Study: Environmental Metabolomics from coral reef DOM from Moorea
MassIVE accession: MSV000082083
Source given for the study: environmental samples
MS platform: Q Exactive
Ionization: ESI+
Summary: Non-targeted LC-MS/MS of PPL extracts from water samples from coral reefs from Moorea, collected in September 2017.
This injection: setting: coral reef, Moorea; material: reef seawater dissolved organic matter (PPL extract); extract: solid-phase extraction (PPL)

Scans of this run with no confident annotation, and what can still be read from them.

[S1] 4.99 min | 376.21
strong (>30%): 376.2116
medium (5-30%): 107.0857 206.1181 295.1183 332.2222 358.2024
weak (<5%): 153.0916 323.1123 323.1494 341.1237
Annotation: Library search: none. Formula: undetermined. Low-mass fragments fit 153.0916 C9H13O2+, 107.0857 C8H11+.

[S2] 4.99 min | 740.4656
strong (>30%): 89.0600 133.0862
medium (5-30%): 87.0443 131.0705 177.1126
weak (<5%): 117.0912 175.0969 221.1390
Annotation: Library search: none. Formula: undetermined. Low-mass fragments fit 133.0862 C6H13O3+, 131.0705 C6H11O3+, 89.0600 C4H9O2+, 87.0443 C4H7O2+. Commonly read as 133.0862 (polyethylene glycol unit), 89.0600 (polyethylene glycol unit), though other structures fit.

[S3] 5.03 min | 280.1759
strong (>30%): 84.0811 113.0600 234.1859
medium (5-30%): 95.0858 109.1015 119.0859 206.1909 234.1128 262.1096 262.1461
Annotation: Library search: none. Formula: undetermined. Low-mass fragments fit 84.0811 C5H10N+. Commonly read as 84.0811 (lysine or pipecolate immonium), though other structures fit.

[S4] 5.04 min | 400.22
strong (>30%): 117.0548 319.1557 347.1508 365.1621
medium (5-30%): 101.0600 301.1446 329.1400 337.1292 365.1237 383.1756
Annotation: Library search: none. Formula: undetermined. Low-mass fragments fit 117.0548 C5H9O3+, 101.0600 C5H9O2+.

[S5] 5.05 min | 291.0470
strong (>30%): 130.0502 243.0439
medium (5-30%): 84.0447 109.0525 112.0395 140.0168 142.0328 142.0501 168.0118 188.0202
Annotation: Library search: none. Formula: undetermined. Low-mass fragments fit 130.0502 C5H8NO3+, 84.0447 C4H6NO+.

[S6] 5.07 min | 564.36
strong (>30%): 87.0443 89.0599
medium (5-30%): 95.0493 113.0599 131.0705 133.0862 157.0864 175.0970 177.1126
weak (<5%): 117.0911
Annotation: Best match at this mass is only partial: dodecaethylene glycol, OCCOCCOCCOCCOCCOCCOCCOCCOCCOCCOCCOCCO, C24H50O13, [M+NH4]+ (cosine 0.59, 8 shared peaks). Formula: undetermined. Low-mass fragments fit 157.0864 C8H13O3+, 133.0862 C6H13O3+, 131.0705 C6H11O3+, 113.0599 C6H9O2+, 95.0493 C6H7O+, 89.0599 C4H9O2+, 87.0443 C4H7O2+. Commonly read as 133.0862 (polyethylene glycol unit), 89.0599 (polyethylene glycol unit), though other structures fit.

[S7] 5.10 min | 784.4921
strong (>30%): 89.0600 133.0862
medium (5-30%): 87.0443 131.0706 177.1126
weak (<5%): 117.0913 175.0971 221.1389
Annotation: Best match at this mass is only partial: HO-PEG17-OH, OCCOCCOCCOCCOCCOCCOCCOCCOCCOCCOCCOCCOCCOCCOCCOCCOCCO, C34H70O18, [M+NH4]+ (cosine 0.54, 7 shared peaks). Formula: undetermined. Low-mass fragments fit 133.0862 C6H13O3+, 131.0706 C6H11O3+, 89.0600 C4H9O2+, 87.0443 C4H7O2+. Commonly read as 133.0862 (polyethylene glycol unit), 89.0600 (polyethylene glycol unit), though other structures fit.

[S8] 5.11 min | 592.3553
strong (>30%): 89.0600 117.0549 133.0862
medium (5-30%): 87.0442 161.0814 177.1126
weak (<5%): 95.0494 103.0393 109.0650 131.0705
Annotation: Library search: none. Formula: undetermined. Low-mass fragments fit 161.0814 C7H13O4+, 133.0862 C6H13O3+, 117.0549 C5H9O3+, 89.0600 C4H9O2+, 87.0442 C4H7O2+. Commonly read as 133.0862 (polyethylene glycol unit), 89.0600 (polyethylene glycol unit), though other structures fit.

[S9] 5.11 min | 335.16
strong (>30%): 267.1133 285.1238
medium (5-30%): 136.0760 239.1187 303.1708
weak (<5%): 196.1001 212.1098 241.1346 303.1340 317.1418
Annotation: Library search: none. Formula: undetermined. Low-mass fragments fit 136.0760 C8H10NO+.

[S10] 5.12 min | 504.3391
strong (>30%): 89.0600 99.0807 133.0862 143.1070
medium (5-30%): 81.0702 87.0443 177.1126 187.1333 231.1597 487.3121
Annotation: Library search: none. Formula: undetermined. Low-mass fragments fit 143.1070 C8H15O2+, 133.0862 C6H13O3+, 99.0807 C6H11O+, 89.0600 C4H9O2+, 87.0443 C4H7O2+, 81.0702 C6H9+. Commonly read as 133.0862 (polyethylene glycol unit), 89.0600 (polyethylene glycol unit), though other structures fit.

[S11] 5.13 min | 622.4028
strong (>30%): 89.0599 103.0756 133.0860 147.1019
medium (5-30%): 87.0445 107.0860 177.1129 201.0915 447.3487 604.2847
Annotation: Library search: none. Formula: undetermined. Low-mass fragments fit 147.1019 C7H15O3+, 133.0860 C6H13O3+, 107.0860 C8H11+, 103.0756 C5H11O2+, 89.0599 C4H9O2+, 87.0445 C4H7O2+. Commonly read as 133.0860 (polyethylene glycol unit), 89.0599 (polyethylene glycol unit), though other structures fit.

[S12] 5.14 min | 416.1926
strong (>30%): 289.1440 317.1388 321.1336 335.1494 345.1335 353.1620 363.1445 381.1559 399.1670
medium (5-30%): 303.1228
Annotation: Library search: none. Formula: undetermined.

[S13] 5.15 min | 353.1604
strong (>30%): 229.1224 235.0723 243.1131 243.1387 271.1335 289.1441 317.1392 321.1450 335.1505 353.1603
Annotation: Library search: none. Formula: undetermined.

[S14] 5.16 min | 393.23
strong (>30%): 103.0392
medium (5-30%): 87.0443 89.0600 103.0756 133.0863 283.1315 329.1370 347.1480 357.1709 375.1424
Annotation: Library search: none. Formula: undetermined. Low-mass fragments fit 133.0863 C6H13O3+, 103.0756 C5H11O2+, 103.0392 C4H7O3+, 89.0600 C4H9O2+, 87.0443 C4H7O2+. Commonly read as 133.0863 (polyethylene glycol unit), 89.0600 (polyethylene glycol unit), though other structures fit.

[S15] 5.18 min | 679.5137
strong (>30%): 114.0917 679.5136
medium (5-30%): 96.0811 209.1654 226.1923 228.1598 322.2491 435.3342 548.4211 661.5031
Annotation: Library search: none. Formula: undetermined. Low-mass fragments fit 114.0917 C6H12NO+, 96.0811 C6H10N+.
